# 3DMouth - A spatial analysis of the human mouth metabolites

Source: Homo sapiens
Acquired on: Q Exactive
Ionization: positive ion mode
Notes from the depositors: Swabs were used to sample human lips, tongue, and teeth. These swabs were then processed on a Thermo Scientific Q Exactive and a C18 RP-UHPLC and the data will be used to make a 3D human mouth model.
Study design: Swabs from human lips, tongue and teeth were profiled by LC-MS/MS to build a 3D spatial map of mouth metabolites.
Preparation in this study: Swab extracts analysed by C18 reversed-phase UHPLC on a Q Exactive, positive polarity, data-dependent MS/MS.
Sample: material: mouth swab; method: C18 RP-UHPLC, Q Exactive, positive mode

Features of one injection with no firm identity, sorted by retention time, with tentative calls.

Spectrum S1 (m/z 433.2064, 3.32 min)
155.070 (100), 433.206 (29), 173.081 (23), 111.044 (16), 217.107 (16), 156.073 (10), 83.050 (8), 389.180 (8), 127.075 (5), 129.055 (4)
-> Tentatively 1,4,7,14,17,20-hexaoxacyclohexacosane-8,13,21,26-tetrone, O=C1CCCCC(=O)OCCOCCOC(=O)CCCCC(=O)OCCOCCO1 (C20H32O10, [M+H]+). Class: Carboxylic acids and derivatives.
Peak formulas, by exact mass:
- 83.050 = C5H7O+
- 111.044 = C6H7O2+
- 127.075 = C7H11O2+
- 217.107 = C10H17O5+
- 389.180 = C18H29O9+ (loss of C2H4O)
- 433.206 = C20H33O10+ (precursor)
Possible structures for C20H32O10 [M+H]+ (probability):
- 1,4,7,14,17,20-hexaoxacyclohexacosane-8,13,21,26-tetrone, O=C1CCCCC(=O)OCCOCCOC(=O)CCCCC(=O)OCCOCCO1 (0.67)
- not listed (0.33)

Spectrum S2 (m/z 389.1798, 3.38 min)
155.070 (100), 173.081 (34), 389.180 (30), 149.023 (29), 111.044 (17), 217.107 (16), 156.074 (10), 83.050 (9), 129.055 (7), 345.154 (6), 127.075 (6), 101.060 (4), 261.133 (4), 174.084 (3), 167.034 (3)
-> Tentatively 1,4,7,14,17-pentaoxacyclotricosane-8,13,18,23-tetrone, O=C1CCCCC(=O)OCCOC(=O)CCCCC(=O)OCCOCCO1 (C18H28O9, [M+H]+).
Peak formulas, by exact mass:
- 83.050 = C5H7O+
- 101.060 = C5H9O2+
- 111.044 = C6H7O2+
- 127.075 = C7H11O2+
- 129.055 = C6H9O3+
- 149.023 = C8H5O3+
- 217.107 = C10H17O5+
- 345.154 = C16H25O8+ (loss of C2H4O)
- 389.180 = C18H29O9+ (precursor)
Possible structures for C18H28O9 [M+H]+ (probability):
- 1,4,7,14,17-pentaoxacyclotricosane-8,13,18,23-tetrone, O=C1CCCCC(=O)OCCOC(=O)CCCCC(=O)OCCOCCO1 (0.65)
- not listed (0.35)

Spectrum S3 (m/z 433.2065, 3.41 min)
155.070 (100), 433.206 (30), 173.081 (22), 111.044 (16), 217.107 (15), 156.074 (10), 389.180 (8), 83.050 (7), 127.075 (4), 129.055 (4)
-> Tentatively 1,4,7,14,17,20-hexaoxacyclohexacosane-8,13,21,26-tetrone, O=C1CCCCC(=O)OCCOCCOC(=O)CCCCC(=O)OCCOCCO1 (C20H32O10, [M+H]+). Class: Carboxylic acids and derivatives.
Peak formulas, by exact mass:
- 83.050 = C5H7O+
- 111.044 = C6H7O2+
- 127.075 = C7H11O2+
- 217.107 = C10H17O5+
- 389.180 = C18H29O9+ (loss of C2H4O)
- 433.206 = C20H33O10+ (precursor)
Possible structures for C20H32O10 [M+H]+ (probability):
- 1,4,7,14,17,20-hexaoxacyclohexacosane-8,13,21,26-tetrone, O=C1CCCCC(=O)OCCOCCOC(=O)CCCCC(=O)OCCOCCO1 (0.67)
- not listed (0.33)

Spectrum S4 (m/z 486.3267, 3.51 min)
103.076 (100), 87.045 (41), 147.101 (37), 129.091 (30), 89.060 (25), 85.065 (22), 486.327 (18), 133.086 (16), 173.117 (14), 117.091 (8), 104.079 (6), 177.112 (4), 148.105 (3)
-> Tentatively C=CCOCCOCCOCCOCCOCCOCCOCCOCCOCCOC (C22H44O10, [M+NH4]+). Class: Organooxygen compounds.
Peak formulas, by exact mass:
- 85.065 = C5H9O+
- 87.045 = C4H7O2+
- 89.060 = C4H9O2+
- 103.076 = C5H11O2+
- 117.091 = C6H13O2+
- 129.091 = C7H13O2+
- 147.101 = C7H15O3+
- 173.117 = C9H17O3+
- 177.112 = C8H17O4+
- 486.327 = C22H48NO10+ (precursor)
Possible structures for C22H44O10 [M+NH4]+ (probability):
- C=CCOCCOCCOCCOCCOCCOCCOCCOCCOCCOC (0.61)
- not listed (0.39)

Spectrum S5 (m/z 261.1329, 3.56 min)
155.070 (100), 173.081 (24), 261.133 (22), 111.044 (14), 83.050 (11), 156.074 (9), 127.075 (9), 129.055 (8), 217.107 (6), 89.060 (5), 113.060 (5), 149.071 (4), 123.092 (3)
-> Tentative composition C12H21O6+. May be an in-source fragment.
Peak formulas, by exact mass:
- 83.050 = C5H7O+
- 89.060 = C4H9O2+
- 111.044 = C6H7O2+
- 113.060 = C6H9O2+
- 127.075 = C7H11O2+
- 129.055 = C6H9O3+
- 217.107 = C10H17O5+ (loss of C2H4O)
- 261.133 = C12H21O6+ (precursor)

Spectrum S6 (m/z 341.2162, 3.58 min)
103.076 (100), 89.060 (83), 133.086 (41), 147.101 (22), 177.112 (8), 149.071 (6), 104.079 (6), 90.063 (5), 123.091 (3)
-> [M+H]+ of C15H32O8; a weak lead is COCCOCCOCCOCCOCCOCCOCCO or something close to it. Class: Organooxygen compounds.
Peak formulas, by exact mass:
- 89.060 = C4H9O2+
- 103.076 = C5H11O2+
- 147.101 = C7H15O3+
- 177.112 = C8H17O4+
Possible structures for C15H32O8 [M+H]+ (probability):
- COCCOCCOCCOCCOCCOCCOCCO (0.50)
- not listed (0.50)

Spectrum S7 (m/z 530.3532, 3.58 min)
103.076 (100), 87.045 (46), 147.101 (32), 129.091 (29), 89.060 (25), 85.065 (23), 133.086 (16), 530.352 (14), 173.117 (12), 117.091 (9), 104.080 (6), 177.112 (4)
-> Tentatively C=CCOCCOCCOCCOCCOCCOCCOCCOCCOCCOCCOC (C24H48O11, [M+NH4]+). Class: Organooxygen compounds.
Peak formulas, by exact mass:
- 85.065 = C5H9O+
- 87.045 = C4H7O2+
- 89.060 = C4H9O2+
- 103.076 = C5H11O2+
- 117.091 = C6H13O2+
- 129.091 = C7H13O2+
- 147.101 = C7H15O3+
- 173.117 = C9H17O3+
- 530.352 = C24H52NO11+ (precursor)
Possible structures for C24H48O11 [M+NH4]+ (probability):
- C=CCOCCOCCOCCOCCOCCOCCOCCOCCOCCOCCOC (0.53)
- C=COCCCOCCOCCOCCOCCOCCOCCOCCOCCOCCOC (0.03)
- not listed (0.44)

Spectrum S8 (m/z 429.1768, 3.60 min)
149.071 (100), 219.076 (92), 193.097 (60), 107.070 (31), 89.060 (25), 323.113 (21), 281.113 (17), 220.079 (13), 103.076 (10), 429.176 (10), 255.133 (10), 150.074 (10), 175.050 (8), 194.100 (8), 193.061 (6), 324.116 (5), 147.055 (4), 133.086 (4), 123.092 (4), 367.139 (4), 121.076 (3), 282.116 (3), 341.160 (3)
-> Tentative composition C21H25N4O6+.
Peak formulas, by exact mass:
- 103.076 = C5H11O2+
- 107.070 = C4H11O3+
- 147.055 = C8H7N2O+
- 149.071 = C8H9N2O+
- 175.050 = C9H7N2O2+
- 193.061 = C9H9N2O3+
- 193.097 = C10H13N2O2+
- 219.076 = C11H11N2O3+
- 255.133 = C12H19N2O4+
- 281.113 = C13H17N2O5+
- 323.113 = C17H15N4O3+
- 429.176 = C21H25N4O6+ (precursor)
Possible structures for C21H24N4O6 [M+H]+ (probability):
- Cc1ccc(NC(=O)Nc2ccc(C)c(NC(=O)OCCOCCO)c2)cc1N=C=O (in silico) (0.14)
- not listed (0.86)

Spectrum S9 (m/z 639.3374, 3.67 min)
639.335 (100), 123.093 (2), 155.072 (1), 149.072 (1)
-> Composition C28H56KO13+; not identified further. Another ion of the same compound would help confirm this.

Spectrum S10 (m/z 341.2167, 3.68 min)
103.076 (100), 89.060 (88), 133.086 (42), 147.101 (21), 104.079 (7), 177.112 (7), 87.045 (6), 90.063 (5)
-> [M+H]+ of C15H32O8; a weak lead is COCCOCCOCCOCCOCCOCCOCCO or something close to it. Class: Organooxygen compounds.
Peak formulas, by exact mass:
- 87.045 = C4H7O2+
- 89.060 = C4H9O2+
- 103.076 = C5H11O2+
- 147.101 = C7H15O3+
- 177.112 = C8H17O4+
Possible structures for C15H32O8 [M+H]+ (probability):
- COCCOCCOCCOCCOCCOCCOCCO (0.50)
- not listed (0.50)

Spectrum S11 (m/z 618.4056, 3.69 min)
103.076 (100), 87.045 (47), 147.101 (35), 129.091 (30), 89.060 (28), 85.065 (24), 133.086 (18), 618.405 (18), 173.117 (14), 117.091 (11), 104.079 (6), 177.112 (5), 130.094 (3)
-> Tentatively C=CCOCCOCCOCCOCCOCCOCCOCCOCCOCCOCCOCCOCCOC (C28H56O13, [M+NH4]+). Class: Organooxygen compounds.
Peak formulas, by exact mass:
- 85.065 = C5H9O+
- 87.045 = C4H7O2+
- 89.060 = C4H9O2+
- 103.076 = C5H11O2+
- 117.091 = C6H13O2+
- 129.091 = C7H13O2+
- 147.101 = C7H15O3+
- 173.117 = C9H17O3+
- 177.112 = C8H17O4+
- 618.405 = C28H60NO13+ (precursor)
Possible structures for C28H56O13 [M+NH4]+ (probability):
- C=CCOCCOCCOCCOCCOCCOCCOCCOCCOCCOCCOCCOCCOC (0.58)
- COCCOCCOCCOCCOCCOCCOCCOCCOCCOCCOCCOC1CCCCO1 (0.05)
- C=COCCCOCCOCCOCCOCCOCCOCCOCCOCCOCCOCCOCCOC (0.03)
- not listed (0.34)

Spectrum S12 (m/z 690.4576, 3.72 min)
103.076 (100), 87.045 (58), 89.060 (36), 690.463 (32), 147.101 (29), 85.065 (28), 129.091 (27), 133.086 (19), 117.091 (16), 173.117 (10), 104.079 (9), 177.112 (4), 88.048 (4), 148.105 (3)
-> Tentative composition C32H68NO14+.
Peak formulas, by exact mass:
- 85.065 = C5H9O+
- 87.045 = C4H7O2+
- 89.060 = C4H9O2+
- 103.076 = C5H11O2+
- 117.091 = C6H13O2+
- 129.091 = C7H13O2+
- 147.101 = C7H15O3+
- 173.117 = C9H17O3+
- 177.112 = C8H17O4+
- 690.463 = C32H68NO14+ (precursor)

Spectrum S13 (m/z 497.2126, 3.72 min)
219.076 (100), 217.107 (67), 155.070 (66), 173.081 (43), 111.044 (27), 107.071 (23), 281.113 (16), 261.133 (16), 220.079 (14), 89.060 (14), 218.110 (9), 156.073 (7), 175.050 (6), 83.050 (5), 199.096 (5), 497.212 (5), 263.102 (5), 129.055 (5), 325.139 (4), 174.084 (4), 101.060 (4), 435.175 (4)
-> Reads as magnesium adduct ion (MgC17H37N4O9S+).

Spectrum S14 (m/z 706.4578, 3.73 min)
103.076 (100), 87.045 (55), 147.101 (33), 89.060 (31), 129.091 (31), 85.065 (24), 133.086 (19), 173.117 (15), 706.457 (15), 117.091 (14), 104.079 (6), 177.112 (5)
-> Tentative composition C32H68NO15+.
Peak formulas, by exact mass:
- 85.065 = C5H9O+
- 87.045 = C4H7O2+
- 89.060 = C4H9O2+
- 103.076 = C5H11O2+
- 117.091 = C6H13O2+
- 129.091 = C7H13O2+
- 147.101 = C7H15O3+
- 173.117 = C9H17O3+
- 177.112 = C8H17O4+
- 706.457 = C32H68NO15+ (precursor)
Possible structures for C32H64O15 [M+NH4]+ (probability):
- C=CCOCCOCCOCCOCCOCCOCCOCCOCCOCCOCCOCCOCCOCCOCCOC (0.30)
- COCCOCCOCCOCCOCCOCCOCCOCCOCCOCCOCCOCCOCCOC1CCCCO1 (in silico) (0.03)
- C=C(C)OCCOCCOCCOCCOCCOCCOCCOCCOCCOCCOCCOCCOCCOCCOC (in silico) (0.03)
- not listed (0.64)

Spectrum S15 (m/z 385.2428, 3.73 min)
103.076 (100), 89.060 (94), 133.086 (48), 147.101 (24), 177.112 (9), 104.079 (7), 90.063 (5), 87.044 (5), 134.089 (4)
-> Tentatively COCCOCCOCCOCCOCCOCCOCCOCCO (C17H36O9, [M+H]+). Class: Organooxygen compounds.
Peak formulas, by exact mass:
- 87.044 = C4H7O2+
- 89.060 = C4H9O2+
- 103.076 = C5H11O2+
- 147.101 = C7H15O3+
- 177.112 = C8H17O4+
Possible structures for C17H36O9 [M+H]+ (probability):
- COCCOCCOCCOCCOCCOCCOCCOCCO (0.53)
- not listed (0.47)

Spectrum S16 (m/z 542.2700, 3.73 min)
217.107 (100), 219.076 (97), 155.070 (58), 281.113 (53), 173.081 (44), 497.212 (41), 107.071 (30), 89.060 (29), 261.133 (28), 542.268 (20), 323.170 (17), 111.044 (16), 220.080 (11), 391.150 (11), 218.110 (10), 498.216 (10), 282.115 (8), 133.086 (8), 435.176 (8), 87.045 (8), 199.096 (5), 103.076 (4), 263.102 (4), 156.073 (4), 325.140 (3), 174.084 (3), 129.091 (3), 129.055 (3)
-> Losses from the precursor: C2H7N to 497.212. Fragments with one fitting formula: 107.071 C4H11O3+, 89.060 C4H9O2+, 87.045 C4H7O2+.
